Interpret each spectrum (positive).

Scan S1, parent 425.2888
55.055  20 "C4H7+", 59.050  17 "C3H7O+", 67.055  28 "C5H7+", 69.070  25 "C5H9+", 79.054  15 "C6H7+", 81.070  100 "C6H9+", 83.086  21 "C6H11+", 85.065  42 "C5H9O+", 89.060  22, 93.070  39 "C7H9+", 95.049  16 "C6H7O+", 95.086  57 "C7H11+", 97.065  23 "C6H9O+", 99.044  21 "C5H7O2+", 99.080  66 "C6H11O+", 105.070  26 "C8H9+", 107.086  38 "C8H11+", 109.101  43 "C8H13+", 119.086  25 "C9H11+", 121.101  31 "C9H13+", 131.086  19 "C10H11+", 133.102  40 "C10H13+", 135.081  17 "C9H11O+", 135.117  22 "C10H15+", 147.117  29 "C11H15+", 149.096  25 "C10H13O+", 159.117  25 "C12H15+", 161.132  20 "C12H17+", 173.133  17 "C13H17+", 185.133  18 "C14H17+", 187.112  18 "C13H15O+", 191.107  18 "C12H15O2+", 225.164  18 "C17H21+", 353.248  21 "C24H33O2+ (loss of H8O4)", 371.258  22 "C24H35O3+ (loss of 3 H2O)", 389.267  24
-> Ion C24H41O6+, likely [M+H]+ of C24H40O6; structure open. Confidence 0.74. Elutes at 4.6 min.
Candidates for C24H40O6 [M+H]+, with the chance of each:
  muqubilone, CC(=O)CCCC(C)(C)C(=O)CCC(C)=CCCC1(C)CCC(C(C)C(=O)O)OO1 0.23
  CCC1C(CCCCCCC2(C)CC(C)(CC(=O)O)OO2)C2C(O)C(O)C=C(C)C12 0.04
  none of these 0.73

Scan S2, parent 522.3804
69.070  40 "C5H9+", 81.070  100 "C6H9+", 83.086  29 "C6H11+", 89.060  30, 93.070  45 "C7H9+", 95.086  86 "C7H11+", 99.080  51 "C6H11O+", 105.070  43 "C8H9+", 107.086  54 "C8H11+", 109.101  44 "C8H13+", 119.086  45 "C9H11+", 121.101  54 "C9H13+", 131.086  38 "C10H11+", 133.102  41 "C10H13+", 135.117  40 "C10H15+", 145.101  44 "C11H13+", 147.117  45 "C11H15+", 149.096  28 "C10H13O+", 149.133  27 "C11H17+", 159.117  41 "C12H15+", 161.133  40 "C12H17+", 163.148  48 "C12H19+", 165.091  47 "C10H13O2+", 173.132  41 "C13H17+", 175.148  28 "C13H19+", 177.164  38 "C13H21+", 185.133  36 "C14H17+", 187.149  44 "C14H19+", 189.128  28 "C13H17O+", 189.164  41 "C14H21+", 203.143  62 "C14H19O+", 203.179  53 "C15H23+", 215.143  55 "C15H19O+", 221.153  30 "C14H21O2+", 247.169  28 "C16H23O2+", 423.326  35 "C29H43O2+ (loss of CH9NO4)"
-> Ion formula probably C30H52NO6+. Class: Prenol lipids. Confidence 0.86. Elutes at 4.5 min.

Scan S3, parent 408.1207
69.070  22 "C5H9+", 81.070  33 "C6H9+", 85.065  15 "C5H9O+", 89.060  16 "C4H9O2+", 93.070  13 "C7H9+", 95.086  34 "C7H11+", 99.080  18 "C6H11O+", 107.086  24 "C8H11+", 109.101  29 "C8H13+", 121.101  28 "C9H13+", 123.117  17 "C9H15+", 133.101  22 "C10H13+", 135.117  16 "C10H15+", 149.096  18 "C10H13O+", 151.112  15 "C10H15O+", 195.123  15, 208.061  50 "C10H10NO4+", 251.094  50 "C16H13NO2+•", 259.076  16 "C18H11O2+ (loss of C2H12ClNO4)", 273.091  25 "C19H13O2+ (loss of CH10ClNO4)", 282.113  39 "C17H16NO3+ (loss of C3H7ClO3)", 285.055  25 "C16H12ClNO2+•", 286.063  100 "C16H13ClNO2+ (loss of C4H10O4)", 287.066  17, 287.107  13 "C17H18ClNO+•", 288.043  14 "C15H11ClNO3+ (loss of C5H12O3)", 288.061  21, 317.082  39 "C17H16ClNO3+•", 318.088  30, 330.052  15, 344.069  30 "C18H15ClNO4+ (loss of C2H8O2)", 355.262  38, 357.278  16, 373.274  28, 378.110  19 "C19H21ClNO5+ (loss of CH2O)", 390.110  33 "C20H21ClNO5+ (loss of H2O)"
-> Ion C20H23ClNO6+, likely [M+H]+ of C20H22ClNO6; structure open. Confidence 0.80. Elutes at 4.6 min.
Candidates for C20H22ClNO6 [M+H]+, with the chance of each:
  CCOC(=O)C1C2=COCCN2C(C)=C(C(=O)OC)C1(O)c1ccccc1Cl (in silico) 0.15
  none of these 0.85

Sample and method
Species: Homo sapiens
MS platform: Q Exactive
Study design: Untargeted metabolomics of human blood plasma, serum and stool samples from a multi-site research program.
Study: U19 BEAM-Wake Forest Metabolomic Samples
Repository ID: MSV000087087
